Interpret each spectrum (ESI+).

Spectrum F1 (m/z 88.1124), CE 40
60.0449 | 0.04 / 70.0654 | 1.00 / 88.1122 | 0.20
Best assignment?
Ion formula probably C5H14N+. The spectrum may be mixed. Observed at 246 s.

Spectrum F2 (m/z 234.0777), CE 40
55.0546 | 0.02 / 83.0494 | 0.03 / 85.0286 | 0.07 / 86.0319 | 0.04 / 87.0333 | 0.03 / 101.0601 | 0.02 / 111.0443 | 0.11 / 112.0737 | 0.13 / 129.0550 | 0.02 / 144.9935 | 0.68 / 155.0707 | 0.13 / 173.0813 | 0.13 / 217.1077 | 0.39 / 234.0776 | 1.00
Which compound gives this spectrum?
Likely formula C7H17NO4S ([M+Na]+, ion C7H17NNaO4S+). Likely class: Organic sulfonic acids and derivatives. Estimated probability 0.75. Observed at 251 s.
Assigned peaks: 83.0494 C5H7O+; 85.0286 C4H5O2+; 111.0443 C6H7O2+; 112.0737 C4H11NNaO+; 144.9935 C3H6NaO3S+ (loss of C4H11NO); 234.0776 C7H17NNaO4S+ (precursor)
Chance of each structure for C7H17NO4S [M+Na]+: 35% C[N+](C)(CCO)CCCS(=O)(=O)[O-]; 65% none of these

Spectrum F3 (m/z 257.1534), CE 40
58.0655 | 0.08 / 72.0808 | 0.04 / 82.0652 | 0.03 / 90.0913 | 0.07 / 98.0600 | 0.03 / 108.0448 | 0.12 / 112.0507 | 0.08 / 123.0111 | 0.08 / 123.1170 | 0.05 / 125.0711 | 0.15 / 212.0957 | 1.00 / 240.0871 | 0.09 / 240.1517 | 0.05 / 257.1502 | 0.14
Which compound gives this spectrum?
Losses from the precursor: C2H7N to 212.0957. Fragments with one fitting formula: 123.1170 C9H15+, 90.0913 C4H12NO+, 58.0655 C3H8N+. No confident formula. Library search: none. Observed at 248 s.

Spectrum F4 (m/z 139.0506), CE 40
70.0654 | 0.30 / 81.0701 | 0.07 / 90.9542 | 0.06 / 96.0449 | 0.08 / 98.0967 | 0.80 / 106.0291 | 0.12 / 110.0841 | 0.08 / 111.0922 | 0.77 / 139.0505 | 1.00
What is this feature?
Likely formula C6H6N2O2 ([M+H]+, ion C6H7N2O2+). The spectrum may be mixed. Observed at 247 s.

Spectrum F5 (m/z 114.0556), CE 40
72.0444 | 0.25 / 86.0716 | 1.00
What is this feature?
Ion formula probably C5H8NO2+. This scan alone may not settle the call. The spectrum may be mixed. Observed at 247 s.

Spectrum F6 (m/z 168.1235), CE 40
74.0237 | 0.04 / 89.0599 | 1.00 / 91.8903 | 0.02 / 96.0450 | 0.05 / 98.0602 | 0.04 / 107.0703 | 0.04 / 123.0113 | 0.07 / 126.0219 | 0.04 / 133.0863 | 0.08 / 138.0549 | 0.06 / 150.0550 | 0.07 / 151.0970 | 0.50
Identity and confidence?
[M+NH4]+ of C6H14O4; a weak lead is Triethylene glycol, OCCOCCOCCO or something close to it. Estimated probability 0.52. Observed at 251 s.
Assigned peaks: 89.0599 C4H9O2+ (loss of C2H9NO2); 133.0863 C6H13O3+ (loss of H2O + NH3); 151.0970 C6H15O4+ (loss of NH3)
Chance of each structure for C6H14O4 [M+NH4]+: 49% Triethylene glycol, OCCOCCOCCO; 51% none of these

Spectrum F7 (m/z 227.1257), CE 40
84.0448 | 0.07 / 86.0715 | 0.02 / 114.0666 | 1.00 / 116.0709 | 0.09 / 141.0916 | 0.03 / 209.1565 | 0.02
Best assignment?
Ion formula probably C8H15N6O2+. Estimated probability 0.80. Observed at 246 s.
Assigned peaks: 84.0448 C4H6NO+; 114.0666 C4H8N3O+

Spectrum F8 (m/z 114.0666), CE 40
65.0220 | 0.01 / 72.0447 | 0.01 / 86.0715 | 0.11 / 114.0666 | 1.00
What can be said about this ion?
Likely formula C4H7N3O ([M+H]+, ion C4H8N3O+). Estimated probability 0.80. Observed at 251 s.
Assigned peaks: 72.0447 C3H6NO+ (loss of CH2N2); 86.0715 C3H8N3+ (loss of CO); 114.0666 C4H8N3O+ (precursor)
Chance of each structure for C4H7N3O [M+H]+: 30% Creatinine, CN1CC(=O)NC1=N; 70% none of these

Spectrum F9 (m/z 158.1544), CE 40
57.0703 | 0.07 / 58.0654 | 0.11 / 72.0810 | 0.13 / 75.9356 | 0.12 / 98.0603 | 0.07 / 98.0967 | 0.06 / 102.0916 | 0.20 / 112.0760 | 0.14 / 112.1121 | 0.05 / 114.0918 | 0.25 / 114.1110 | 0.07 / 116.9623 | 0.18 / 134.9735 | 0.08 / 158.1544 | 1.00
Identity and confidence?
Likely formula C9H19NO ([M+H]+, ion C9H20NO+). Estimated probability 0.87. The spectrum may be mixed. Observed at 246 s.
Assigned peaks: 57.0703 C4H9+; 58.0654 C3H8N+; 72.0810 C4H10N+ (loss of C5H10O); 98.0967 C6H12N+ (loss of C3H8O); 102.0916 C5H12NO+ (loss of C4H8); 112.1121 C7H14N+ (loss of C2H6O); 114.0918 C6H12NO+ (loss of C3H8); 158.1544 C9H20NO+ (precursor)

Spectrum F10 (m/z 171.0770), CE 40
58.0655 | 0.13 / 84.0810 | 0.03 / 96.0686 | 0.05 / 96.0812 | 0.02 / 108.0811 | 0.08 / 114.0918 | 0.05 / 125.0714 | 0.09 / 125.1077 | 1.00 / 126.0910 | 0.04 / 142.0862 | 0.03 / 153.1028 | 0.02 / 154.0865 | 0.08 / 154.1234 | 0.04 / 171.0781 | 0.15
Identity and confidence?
Ion formula probably C7H11N2O3+. The spectrum may be mixed. Observed at 250 s.

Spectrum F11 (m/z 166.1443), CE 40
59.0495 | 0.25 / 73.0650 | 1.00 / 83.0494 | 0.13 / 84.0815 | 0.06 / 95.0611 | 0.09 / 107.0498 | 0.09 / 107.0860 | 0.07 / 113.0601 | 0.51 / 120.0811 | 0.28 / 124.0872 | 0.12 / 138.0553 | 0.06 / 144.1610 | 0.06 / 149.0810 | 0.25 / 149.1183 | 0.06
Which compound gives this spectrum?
Ion formula probably C7H20NO3+. Estimated probability 0.51. Observed at 246 s.
Assigned peaks: 59.0495 C3H7O+; 73.0650 C4H9O+ (loss of C3H11NO2); 83.0494 C5H7O+ (loss of C2H13NO2); 84.0815 C5H10N+ (loss of C2H10O3); 149.1183 C7H17O3+ (loss of NH3)

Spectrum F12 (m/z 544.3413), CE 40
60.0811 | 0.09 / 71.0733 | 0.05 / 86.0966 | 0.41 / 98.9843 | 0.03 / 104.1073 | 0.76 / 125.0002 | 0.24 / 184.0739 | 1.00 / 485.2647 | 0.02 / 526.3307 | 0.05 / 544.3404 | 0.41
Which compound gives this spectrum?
A weak lead: LPC 20:4, C28H50NO7P, [M+H]+. Estimated probability 0.62. Observed at 247 s.
Assigned peaks: 60.0811 C3H10N+; 86.0966 C5H12N+; 104.1073 C5H14NO+; 125.0002 C2H6O4P+; 184.0739 C5H15NO4P+; 526.3307 C28H49NO6P+ (loss of H2O); 544.3404 C28H51NO7P+ (precursor)

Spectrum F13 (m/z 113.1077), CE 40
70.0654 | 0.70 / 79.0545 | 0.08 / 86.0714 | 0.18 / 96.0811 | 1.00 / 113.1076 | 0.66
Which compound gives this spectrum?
Likely formula C6H12N2 ([M+H]+, ion C6H13N2+). Estimated probability 0.73. Observed at 246 s.
Assigned peaks: 70.0654 C4H8N+ (loss of C2H5N); 96.0811 C6H10N+ (loss of NH3); 113.1076 C6H13N2+ (precursor)

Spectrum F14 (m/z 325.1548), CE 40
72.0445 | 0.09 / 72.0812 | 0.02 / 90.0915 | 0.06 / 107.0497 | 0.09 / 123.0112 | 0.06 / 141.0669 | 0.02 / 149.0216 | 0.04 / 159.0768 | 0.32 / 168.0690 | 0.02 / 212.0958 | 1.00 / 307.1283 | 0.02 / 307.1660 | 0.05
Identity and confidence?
Formula candidates: C11H25N4O5S+ 0.66. If right, neutral C11H24N4O5S, [M+H]+. Under C11H25N4O5S+: peaks explained: 212.0958 C7H18NO4S+, 159.0768 C6H11N2O3+, 123.0112 C3H7O3S+, 107.0497 C7H7O+, 90.0915 C4H12NO+, 72.0445 C3H6NO+. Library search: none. Observed at 248 s.

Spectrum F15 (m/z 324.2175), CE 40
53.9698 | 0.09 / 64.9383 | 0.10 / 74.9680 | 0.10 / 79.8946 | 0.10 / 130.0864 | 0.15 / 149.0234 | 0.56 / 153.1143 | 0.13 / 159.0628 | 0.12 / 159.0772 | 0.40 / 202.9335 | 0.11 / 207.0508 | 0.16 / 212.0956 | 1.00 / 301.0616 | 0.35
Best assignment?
Fragments with one fitting formula: 153.1143 C7H13N4+, 130.0864 C6H12NO2+. No confident formula. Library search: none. Observed at 248 s.

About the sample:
Acquired on: Thermo Q Exactive HF-X Orbitrap
Method: positive ion data-dependent MS/MS
Run type: pooled QC
Sample: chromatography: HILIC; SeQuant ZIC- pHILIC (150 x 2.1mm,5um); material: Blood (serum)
Project: Aromatic Microbial Metabolite Hippuric Acid Potentiates Pro-Inflammatory Responses in Macrophages through TLR-MyD88 Signaling and Lipid Remodeling - Non-targeted metabolomics of C57BL/6 mice infected with Escherichia coli
